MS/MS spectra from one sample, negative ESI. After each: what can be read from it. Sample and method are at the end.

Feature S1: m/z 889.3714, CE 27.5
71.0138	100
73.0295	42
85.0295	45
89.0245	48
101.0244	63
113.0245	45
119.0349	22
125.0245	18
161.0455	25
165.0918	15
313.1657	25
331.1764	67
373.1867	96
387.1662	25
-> Ion C41H61O21-, likely [M+HCOO]- of C40H60O19; structure open. Estimated probability 0.79.
Annotated peaks: 71.0138 C3H3O2-; 73.0295 C3H5O2-; 85.0295 C4H5O2-; 89.0245 C3H5O3-; 101.0244 C4H5O3-; 113.0245 C5H5O3-; 119.0349 C4H7O4-; 125.0245 C6H5O3-; 161.0455 C6H9O5-; 165.0918 C10H13O2-; 313.1657 C16H25O6-; 331.1764 C16H27O7-; 373.1867 C18H29O8-; 387.1662 C18H27O9-

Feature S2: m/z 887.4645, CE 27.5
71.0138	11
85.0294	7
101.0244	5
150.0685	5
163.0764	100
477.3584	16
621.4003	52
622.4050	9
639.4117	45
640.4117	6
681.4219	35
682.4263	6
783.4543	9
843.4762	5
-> Ion formula probably C44H71O18-. Estimated probability 0.83.
Annotated peaks: 71.0138 C3H3O2-; 85.0294 C4H5O2-; 101.0244 C4H5O3-; 163.0764 C10H11O2-; 477.3584 C29H49O5-; 621.4003 C35H57O9-; 639.4117 C35H59O10-; 681.4219 C37H61O11-; 783.4543 C41H67O14-; 843.4762 C43H71O16- (CO2 lost)

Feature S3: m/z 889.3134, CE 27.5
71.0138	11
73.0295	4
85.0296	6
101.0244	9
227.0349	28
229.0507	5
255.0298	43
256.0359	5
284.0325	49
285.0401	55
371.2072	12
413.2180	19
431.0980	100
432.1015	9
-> By mass alone: 101.0244 C4H5O3-, 85.0296 C4H5O2-, 71.0138 C3H3O2-.

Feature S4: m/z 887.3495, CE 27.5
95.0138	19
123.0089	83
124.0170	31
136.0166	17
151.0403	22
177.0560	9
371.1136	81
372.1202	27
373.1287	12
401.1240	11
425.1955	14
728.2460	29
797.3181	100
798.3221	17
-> By mass alone: 95.0138 C5H3O2-.

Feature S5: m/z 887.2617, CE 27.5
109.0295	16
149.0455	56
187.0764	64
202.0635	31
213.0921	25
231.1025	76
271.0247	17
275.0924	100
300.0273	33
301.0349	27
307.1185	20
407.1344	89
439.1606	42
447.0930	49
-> By mass alone: 109.0295 C6H5O2-.

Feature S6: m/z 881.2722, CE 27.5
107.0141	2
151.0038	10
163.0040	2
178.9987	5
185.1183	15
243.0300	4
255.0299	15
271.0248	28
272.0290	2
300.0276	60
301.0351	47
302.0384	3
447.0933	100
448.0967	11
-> Ion formula probably C40H49O22-. Class: Flavonoids. Estimated probability 0.79.
Annotated peaks: 185.1183 C10H17O3-; 243.0300 C13H7O5-; 300.0276 C15H8O7-•; 301.0351 C15H9O7-; 447.0933 C21H19O11-

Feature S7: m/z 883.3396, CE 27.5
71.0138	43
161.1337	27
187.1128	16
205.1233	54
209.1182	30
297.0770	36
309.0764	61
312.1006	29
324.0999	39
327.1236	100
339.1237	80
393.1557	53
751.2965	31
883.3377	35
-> Mass differences fit C5H8O4 to 751.2965. By mass alone: 161.1337 C12H17-, 71.0138 C3H3O2-.

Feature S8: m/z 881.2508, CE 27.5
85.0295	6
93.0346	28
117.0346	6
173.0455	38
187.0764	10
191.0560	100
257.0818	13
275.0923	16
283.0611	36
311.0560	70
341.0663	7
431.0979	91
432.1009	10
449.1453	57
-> By mass alone: 93.0346 C6H5O-, 85.0295 C4H5O2-. Commonly read as 93.0346 (phenolate), though other structures fit.

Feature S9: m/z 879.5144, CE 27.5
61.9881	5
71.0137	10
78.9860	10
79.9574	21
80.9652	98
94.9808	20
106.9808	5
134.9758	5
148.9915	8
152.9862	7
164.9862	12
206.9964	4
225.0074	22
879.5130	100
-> Ion formula probably C44H79O15S-. Estimated probability 0.63.
Annotated peaks: 71.0137 C3H3O2-; 78.9860 CH3O2S-; 80.9652 HO3S-; 94.9808 CH3O3S-; 106.9808 C2H3O3S-; 134.9758 C3H3O4S-; 148.9915 C4H5O4S-; 152.9862 C3H5O5S-; 164.9862 C4H5O5S-; 225.0074 C6H9O7S-; 879.5130 precursor

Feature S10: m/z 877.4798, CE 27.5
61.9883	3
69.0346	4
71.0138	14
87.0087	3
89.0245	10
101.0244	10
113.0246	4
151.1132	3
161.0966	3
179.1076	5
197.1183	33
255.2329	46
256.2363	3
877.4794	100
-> Ion formula probably C43H73O18-. Estimated probability 0.59.
Annotated peaks: 69.0346 C4H5O-; 71.0138 C3H3O2-; 87.0087 C3H3O3-; 89.0245 C3H5O3-; 101.0244 C4H5O3-; 113.0246 C5H5O3-; 151.1132 C10H15O-; 161.0966 C11H13O-; 179.1076 C11H15O2-; 197.1183 C11H17O3-; 255.2329 C16H31O2-; 877.4794 precursor

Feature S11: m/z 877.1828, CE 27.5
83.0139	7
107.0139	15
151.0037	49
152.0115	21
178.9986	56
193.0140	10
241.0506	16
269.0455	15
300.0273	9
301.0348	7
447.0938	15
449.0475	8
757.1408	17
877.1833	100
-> By mass alone: 83.0139 C4H3O2-.

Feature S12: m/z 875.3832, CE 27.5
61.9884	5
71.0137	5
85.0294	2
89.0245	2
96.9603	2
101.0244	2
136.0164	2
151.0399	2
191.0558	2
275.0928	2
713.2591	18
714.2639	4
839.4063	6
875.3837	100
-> Mass differences fit HCl to 839.4063. By mass alone: 101.0244 C4H5O3-, 89.0245 C3H5O3-, 85.0294 C4H5O2-, 71.0137 C3H3O2-.

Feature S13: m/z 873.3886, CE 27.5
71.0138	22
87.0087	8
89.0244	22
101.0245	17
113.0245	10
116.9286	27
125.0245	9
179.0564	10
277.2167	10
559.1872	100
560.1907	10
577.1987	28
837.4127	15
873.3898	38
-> Mass differences fit HCl to 837.4127. By mass alone: 125.0245 C6H5O3-, 113.0245 C5H5O3-, 101.0245 C4H5O3-, 89.0244 C3H5O3-, 87.0087 C3H3O3-, 71.0138 C3H3O2-. Commonly read as 89.0244 (lactate), though other structures fit.

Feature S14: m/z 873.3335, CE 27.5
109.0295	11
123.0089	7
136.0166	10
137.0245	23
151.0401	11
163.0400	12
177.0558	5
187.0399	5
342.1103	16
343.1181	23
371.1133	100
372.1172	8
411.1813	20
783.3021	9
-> By mass alone: 151.0401 C8H7O3-, 109.0295 C6H5O2-.

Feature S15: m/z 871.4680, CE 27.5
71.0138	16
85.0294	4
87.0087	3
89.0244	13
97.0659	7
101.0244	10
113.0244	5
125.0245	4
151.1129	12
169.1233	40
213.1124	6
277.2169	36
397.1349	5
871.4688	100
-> By mass alone: 151.1129 C10H15O-, 125.0245 C6H5O3-, 113.0244 C5H5O3-, 101.0244 C4H5O3-, 97.0659 C6H9O-, 89.0244 C3H5O3-, 87.0087 C3H3O3-, 85.0294 C4H5O2-, 71.0138 C3H3O2-. Commonly read as 89.0244 (lactate), though other structures fit.

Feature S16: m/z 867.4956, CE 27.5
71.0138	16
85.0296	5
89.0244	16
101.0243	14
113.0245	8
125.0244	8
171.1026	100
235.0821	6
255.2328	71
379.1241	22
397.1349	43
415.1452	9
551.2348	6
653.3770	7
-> Ion formula probably C42H75O18-. Estimated probability 0.81.
Annotated peaks: 71.0138 C3H3O2-; 85.0296 C4H5O2-; 89.0244 C3H5O3-; 101.0243 C4H5O3-; 113.0245 C5H5O3-; 125.0244 C6H5O3-; 171.1026 C9H15O3-; 235.0821 C9H15O7-; 255.2328 C16H31O2-; 397.1349 C15H25O12-; 551.2348 C24H39O14-; 653.3770 C31H57O14-

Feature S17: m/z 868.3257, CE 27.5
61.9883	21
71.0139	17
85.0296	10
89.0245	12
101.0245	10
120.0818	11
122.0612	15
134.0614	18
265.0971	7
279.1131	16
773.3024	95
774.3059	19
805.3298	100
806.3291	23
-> By mass alone: 122.0612 C7H8NO-, 120.0818 C8H10N-, 101.0245 C4H5O3-, 89.0245 C3H5O3-, 85.0296 C4H5O2-, 71.0139 C3H3O2-.

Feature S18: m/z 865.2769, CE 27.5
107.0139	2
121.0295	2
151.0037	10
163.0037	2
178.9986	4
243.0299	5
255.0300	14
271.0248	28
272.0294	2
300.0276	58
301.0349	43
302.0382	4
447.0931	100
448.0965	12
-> Ion formula probably C40H49O21-. Estimated probability 0.51.
Annotated peaks: 243.0299 C13H7O5-; 300.0276 C15H8O7-•; 447.0931 C21H19O11-

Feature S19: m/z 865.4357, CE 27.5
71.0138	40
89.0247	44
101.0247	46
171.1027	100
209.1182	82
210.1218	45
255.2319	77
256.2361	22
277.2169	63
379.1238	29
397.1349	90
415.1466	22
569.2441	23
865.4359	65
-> By mass alone: 171.1027 C9H15O3-, 101.0247 C4H5O3-, 89.0247 C3H5O3-, 71.0138 C3H3O2-. Commonly read as 89.0247 (lactate), though other structures fit.

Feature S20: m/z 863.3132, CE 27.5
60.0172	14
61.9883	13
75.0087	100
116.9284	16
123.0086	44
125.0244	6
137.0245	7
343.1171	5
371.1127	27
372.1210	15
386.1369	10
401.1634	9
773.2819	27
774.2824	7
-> By mass alone: 125.0244 C6H5O3-, 75.0087 C2H3O3-.

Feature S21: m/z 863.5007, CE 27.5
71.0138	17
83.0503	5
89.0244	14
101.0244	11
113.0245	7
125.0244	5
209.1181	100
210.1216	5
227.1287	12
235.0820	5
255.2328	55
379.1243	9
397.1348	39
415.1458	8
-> Ion formula probably C43H75O17-. Estimated probability 0.62.
Annotated peaks: 71.0138 C3H3O2-; 83.0503 C5H7O-; 89.0244 C3H5O3-; 101.0244 C4H5O3-; 113.0245 C5H5O3-; 125.0244 C6H5O3-; 209.1181 C12H17O3-; 227.1287 C12H19O4-; 235.0820 C9H15O7-; 255.2328 C16H31O2-; 379.1243 C15H23O11-; 397.1348 C15H25O12-; 415.1458 C15H27O13-

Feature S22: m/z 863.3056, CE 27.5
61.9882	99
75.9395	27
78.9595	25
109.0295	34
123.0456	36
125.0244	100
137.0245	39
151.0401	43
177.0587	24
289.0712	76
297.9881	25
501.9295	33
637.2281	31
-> By mass alone: 151.0401 C8H7O3-, 125.0244 C6H5O3-, 123.0456 C7H7O2-, 109.0295 C6H5O2-.

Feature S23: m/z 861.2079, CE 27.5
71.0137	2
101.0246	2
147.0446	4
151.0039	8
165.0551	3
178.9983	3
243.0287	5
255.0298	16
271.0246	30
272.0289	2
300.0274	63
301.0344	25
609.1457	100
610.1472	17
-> Ion C39H41O22-, likely [M+HCOO]- of C38H40O20; structure open. Class: Flavonoids. Estimated probability 0.74.
Annotated peaks: 300.0274 C15H8O7-•; 609.1457 C27H29O16-

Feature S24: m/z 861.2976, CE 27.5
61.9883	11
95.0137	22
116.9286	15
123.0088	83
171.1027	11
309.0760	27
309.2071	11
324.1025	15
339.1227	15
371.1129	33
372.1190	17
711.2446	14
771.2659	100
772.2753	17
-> By mass alone: 171.1027 C9H15O3-, 95.0137 C5H3O2-.

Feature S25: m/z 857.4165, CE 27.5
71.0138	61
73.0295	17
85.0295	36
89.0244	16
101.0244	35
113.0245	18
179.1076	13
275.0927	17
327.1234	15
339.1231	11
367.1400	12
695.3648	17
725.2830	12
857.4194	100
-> [M-H]- of C42H66O18; a weak lead is Thevetin B, COC1C(O)C(OC2CCC3(C)C(CCC4C3CCC3(C)C(C5=CC(=O)OC5)CCC43O)C2)OC(C)C1OC1OC(COC2OC(CO)C(O)C(O)C2O)C(O)C(O)C1O or something close to it. Estimated probability 0.67.
Annotated peaks: 71.0138 C3H3O2-; 73.0295 C3H5O2-; 85.0295 C4H5O2-; 89.0244 C3H5O3-; 101.0244 C4H5O3-; 113.0245 C5H5O3-; 179.1076 C11H15O2-; 275.0927 C15H15O5-; 367.1400 C18H23O8-; 695.3648 C36H55O13-; 857.4194 precursor

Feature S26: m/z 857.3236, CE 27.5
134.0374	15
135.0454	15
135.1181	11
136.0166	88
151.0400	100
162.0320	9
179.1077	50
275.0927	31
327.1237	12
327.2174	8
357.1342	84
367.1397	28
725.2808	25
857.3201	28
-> Mass differences fit C5H8O4 to 725.2808. By mass alone: 151.0400 C8H7O3-, 135.1181 C10H15-.

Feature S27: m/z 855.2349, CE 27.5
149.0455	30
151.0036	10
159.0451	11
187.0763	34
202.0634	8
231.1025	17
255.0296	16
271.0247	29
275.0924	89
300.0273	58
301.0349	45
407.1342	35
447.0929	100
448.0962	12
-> Ion formula probably C41H43O20-. Estimated probability 0.61.
Annotated peaks: 149.0455 C5H9O5-; 159.0451 C10H7O2-; 187.0763 C12H11O2-; 231.1025 C14H15O3-; 275.0924 C15H15O5-; 300.0273 C15H8O7-•; 447.0929 C21H19O11-

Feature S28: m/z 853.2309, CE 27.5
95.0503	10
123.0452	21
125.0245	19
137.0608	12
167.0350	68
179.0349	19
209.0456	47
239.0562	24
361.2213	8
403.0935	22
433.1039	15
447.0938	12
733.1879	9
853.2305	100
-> By mass alone: 125.0245 C6H5O3-, 123.0452 C7H7O2-, 95.0503 C6H7O-.

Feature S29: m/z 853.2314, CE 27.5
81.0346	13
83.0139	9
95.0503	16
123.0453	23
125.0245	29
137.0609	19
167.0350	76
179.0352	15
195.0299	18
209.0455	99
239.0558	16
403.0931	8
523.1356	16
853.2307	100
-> By mass alone: 125.0245 C6H5O3-, 123.0453 C7H7O2-, 95.0503 C6H7O-, 83.0139 C4H3O2-, 81.0346 C5H5O-.

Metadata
Organism listed for the study: Zanthoxylum armatum
Instrument: Q Exactive
Project: Reference metabolome of Zanthoxylum armatum, several tissues, redundant spectra removed
